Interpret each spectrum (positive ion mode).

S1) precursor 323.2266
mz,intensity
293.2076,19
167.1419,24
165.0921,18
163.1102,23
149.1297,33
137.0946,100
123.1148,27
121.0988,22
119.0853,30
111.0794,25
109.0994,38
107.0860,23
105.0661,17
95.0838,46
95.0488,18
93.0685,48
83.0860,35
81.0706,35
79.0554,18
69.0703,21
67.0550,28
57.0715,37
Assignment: Small ions: 119.0853 C9H11+, 107.0860 C8H11+, 83.0860 C6H11+, 81.0706 C6H9+, 79.0554 C6H7+, 69.0703 C5H9+, 67.0550 C5H7+. RT 41.5 min.

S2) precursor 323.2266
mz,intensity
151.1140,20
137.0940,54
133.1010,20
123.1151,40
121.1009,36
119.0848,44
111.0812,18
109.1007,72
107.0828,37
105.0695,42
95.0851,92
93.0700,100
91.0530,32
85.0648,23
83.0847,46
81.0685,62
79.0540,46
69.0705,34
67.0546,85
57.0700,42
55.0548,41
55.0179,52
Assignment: Small ions: 111.0812 C7H11O+, 109.1007 C8H13+, 105.0695 C8H9+, 95.0851 C7H11+, 93.0700 C7H9+, 83.0847 C6H11+, 79.0540 C6H7+, 69.0705 C5H9+, 67.0546 C5H7+, 57.0700 C4H9+, 55.0548 C4H7+, 55.0179 C3H3O+. RT 41.5 min.

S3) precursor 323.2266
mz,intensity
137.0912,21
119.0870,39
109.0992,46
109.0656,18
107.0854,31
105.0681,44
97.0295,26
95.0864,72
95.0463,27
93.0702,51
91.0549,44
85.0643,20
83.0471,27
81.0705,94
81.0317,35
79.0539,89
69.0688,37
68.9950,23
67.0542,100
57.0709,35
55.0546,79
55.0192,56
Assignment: Small ions: 109.0656 C7H9O+, 107.0854 C8H11+, 97.0295 C5H5O2+, 95.0864 C7H11+, 93.0702 C7H9+, 81.0705 C6H9+, 79.0539 C6H7+, 69.0688 C5H9+, 67.0542 C5H7+, 57.0709 C4H9+, 55.0546 C4H7+. RT 41.5 min.

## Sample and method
Organism or sample type: Sarcandra hainanensis
MS platform: 6520B Q-TOF LC/MS
Preparation in this study: Plant extract analysed by UPLC-MS/MS on an Agilent 6520B Q-TOF in positive mode, with separate acquisitions for precursor ranges 200-400, 400-600 and 600-1000.
Material: plant extract
Project: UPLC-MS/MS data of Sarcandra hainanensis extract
